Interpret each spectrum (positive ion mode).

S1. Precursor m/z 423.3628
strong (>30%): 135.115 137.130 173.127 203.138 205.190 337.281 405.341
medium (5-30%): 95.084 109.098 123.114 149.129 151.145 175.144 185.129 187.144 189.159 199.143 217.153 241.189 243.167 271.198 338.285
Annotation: The ion is C30H47O+. Observed at 15.7 min.

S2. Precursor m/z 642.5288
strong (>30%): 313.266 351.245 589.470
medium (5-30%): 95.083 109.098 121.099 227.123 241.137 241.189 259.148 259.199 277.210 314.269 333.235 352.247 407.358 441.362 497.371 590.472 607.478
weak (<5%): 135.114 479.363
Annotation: Best ion formula, uncertain: C37H72NO7+. A better scan would help confirm this. Much of the strong signal is not assigned to this ion. Observed at 15.7 min.

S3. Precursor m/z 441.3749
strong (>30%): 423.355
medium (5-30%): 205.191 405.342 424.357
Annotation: Best ion formula, uncertain: C30H49O2+. Much of the strong signal is not assigned to this ion. Observed at 15.7 min.

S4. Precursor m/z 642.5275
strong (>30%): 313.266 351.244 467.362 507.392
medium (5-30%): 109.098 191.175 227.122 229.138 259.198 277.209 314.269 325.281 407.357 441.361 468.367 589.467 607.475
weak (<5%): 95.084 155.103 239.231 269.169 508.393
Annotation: The ion is C37H72NO7+. A better scan would help confirm this. Much of the strong signal is not assigned to this ion. Observed at 16.0 min.

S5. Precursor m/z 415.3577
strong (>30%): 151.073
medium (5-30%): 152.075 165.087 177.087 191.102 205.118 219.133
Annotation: Best ion formula, uncertain: C28H47O2+. A better scan would help confirm this. Much of the strong signal is not assigned to this ion. Observed at 15.7 min.

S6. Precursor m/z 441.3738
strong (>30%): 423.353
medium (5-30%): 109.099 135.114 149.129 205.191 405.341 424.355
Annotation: Ion C30H49O2+, likely [M+H]+ of C30H48O2; structure open. Much of the strong signal is not assigned to this ion. Observed at 15.7 min.

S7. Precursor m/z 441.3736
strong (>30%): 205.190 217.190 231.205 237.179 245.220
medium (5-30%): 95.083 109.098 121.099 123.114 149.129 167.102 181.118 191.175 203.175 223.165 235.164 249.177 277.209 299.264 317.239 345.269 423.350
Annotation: Best ion formula, uncertain: C30H49O2+. A better scan would help confirm this. Observed at 16.0 min.

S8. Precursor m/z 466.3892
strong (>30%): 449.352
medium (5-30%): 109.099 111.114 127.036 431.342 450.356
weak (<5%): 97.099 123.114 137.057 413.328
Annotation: The ion is C28H52NO4+. A better scan would help confirm this. Observed at 15.8 min.

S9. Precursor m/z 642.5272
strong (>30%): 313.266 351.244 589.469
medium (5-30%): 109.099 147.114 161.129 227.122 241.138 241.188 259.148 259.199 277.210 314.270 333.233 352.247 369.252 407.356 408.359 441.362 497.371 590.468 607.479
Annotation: Best ion formula, uncertain: C37H72NO7+. A better scan would help confirm this. Much of the strong signal is not assigned to this ion. Observed at 15.7 min.

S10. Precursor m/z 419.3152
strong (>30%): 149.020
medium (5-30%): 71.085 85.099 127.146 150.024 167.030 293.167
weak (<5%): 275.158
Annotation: Best ion formula, uncertain: C26H43O4+. A better scan would help confirm this. Much of the strong signal is not assigned to this ion. Observed at 15.7 min.

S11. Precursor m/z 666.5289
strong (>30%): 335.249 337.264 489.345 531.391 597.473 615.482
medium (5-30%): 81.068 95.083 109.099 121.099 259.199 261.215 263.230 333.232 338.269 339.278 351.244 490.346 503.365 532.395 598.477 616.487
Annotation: Best ion formula, uncertain: C39H72NO7+. A better scan would help confirm this. Much of the strong signal is not assigned to this ion. Observed at 16.1 min.

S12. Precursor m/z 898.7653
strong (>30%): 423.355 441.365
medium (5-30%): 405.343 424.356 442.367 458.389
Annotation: Best ion formula, uncertain: C60H100NO4+. This ion alone may not settle the call. Much of the strong signal is not assigned to this ion. Observed at 15.7 min.

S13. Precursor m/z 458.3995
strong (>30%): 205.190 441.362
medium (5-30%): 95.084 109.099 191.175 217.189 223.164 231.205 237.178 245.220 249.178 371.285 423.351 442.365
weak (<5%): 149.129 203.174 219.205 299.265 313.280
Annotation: Ion C30H52NO2+, likely [M+NH4]+ of C30H48O2; structure open. Observed at 16.1 min.

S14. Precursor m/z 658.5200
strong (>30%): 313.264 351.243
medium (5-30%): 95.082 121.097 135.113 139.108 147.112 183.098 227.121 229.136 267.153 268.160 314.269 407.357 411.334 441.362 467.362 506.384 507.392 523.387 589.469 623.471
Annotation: Best ion formula, uncertain: C37H72NO8+. A better scan would help confirm this. Much of the strong signal is not assigned to this ion. Observed at 15.9 min.

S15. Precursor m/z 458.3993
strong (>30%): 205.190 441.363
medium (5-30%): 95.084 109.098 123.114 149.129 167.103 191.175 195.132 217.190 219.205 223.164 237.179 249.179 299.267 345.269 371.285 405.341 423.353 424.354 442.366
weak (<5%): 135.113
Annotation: Ion C30H52NO2+, likely [M+NH4]+ of C30H48O2; structure open. Observed at 15.9 min.

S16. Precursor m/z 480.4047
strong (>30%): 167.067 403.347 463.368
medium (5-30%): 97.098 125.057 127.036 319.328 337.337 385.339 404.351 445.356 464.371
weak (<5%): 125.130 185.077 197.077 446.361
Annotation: The ion is C29H54NO4+. A better scan would help confirm this. Observed at 15.9 min.

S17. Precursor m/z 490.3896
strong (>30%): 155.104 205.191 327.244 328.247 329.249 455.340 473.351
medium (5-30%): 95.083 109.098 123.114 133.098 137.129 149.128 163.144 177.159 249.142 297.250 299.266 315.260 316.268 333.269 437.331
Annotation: Best ion formula, uncertain: C30H52NO4+. Much of the strong signal is not assigned to this ion. Observed at 16.1 min.

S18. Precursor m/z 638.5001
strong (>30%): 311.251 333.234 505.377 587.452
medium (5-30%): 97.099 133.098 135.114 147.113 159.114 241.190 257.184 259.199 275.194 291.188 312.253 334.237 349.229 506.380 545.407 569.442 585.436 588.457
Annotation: Best ion formula, uncertain: C37H68NO7+. A better scan would help confirm this. Much of the strong signal is not assigned to this ion. Observed at 15.8 min.

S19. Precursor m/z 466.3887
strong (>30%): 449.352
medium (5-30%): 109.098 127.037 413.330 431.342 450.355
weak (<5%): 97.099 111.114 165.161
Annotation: The ion is C28H52NO4+. A better scan would help confirm this. Observed at 15.8 min.

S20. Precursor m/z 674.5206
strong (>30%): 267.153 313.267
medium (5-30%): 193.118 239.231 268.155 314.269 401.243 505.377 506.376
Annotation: Best ion formula, uncertain: C37H72NO9+. A better scan would help confirm this. Much of the strong signal is not assigned to this ion. Observed at 16.2 min.

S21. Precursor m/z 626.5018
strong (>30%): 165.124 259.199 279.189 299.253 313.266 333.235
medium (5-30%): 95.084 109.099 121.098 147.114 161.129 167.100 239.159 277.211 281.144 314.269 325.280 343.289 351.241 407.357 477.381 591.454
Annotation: Best ion formula, uncertain: C36H68NO7+. A better scan would help confirm this. Much of the strong signal is not assigned to this ion. Observed at 15.8 min.

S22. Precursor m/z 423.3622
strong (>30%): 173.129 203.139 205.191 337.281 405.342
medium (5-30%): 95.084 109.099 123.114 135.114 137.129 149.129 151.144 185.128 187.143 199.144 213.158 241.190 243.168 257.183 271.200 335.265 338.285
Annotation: Ranked ion formulas (unconfirmed): C25H47N2O3+ 0.08. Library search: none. Observed at 15.7 min.

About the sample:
Organism or sample type: Euphorbia cyparissias
MS platform: Maxis II q-TOF
Preparation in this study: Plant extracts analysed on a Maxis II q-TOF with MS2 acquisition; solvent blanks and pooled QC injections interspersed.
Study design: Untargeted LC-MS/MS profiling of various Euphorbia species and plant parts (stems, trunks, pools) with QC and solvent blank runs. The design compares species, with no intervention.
Study: Various plant parts
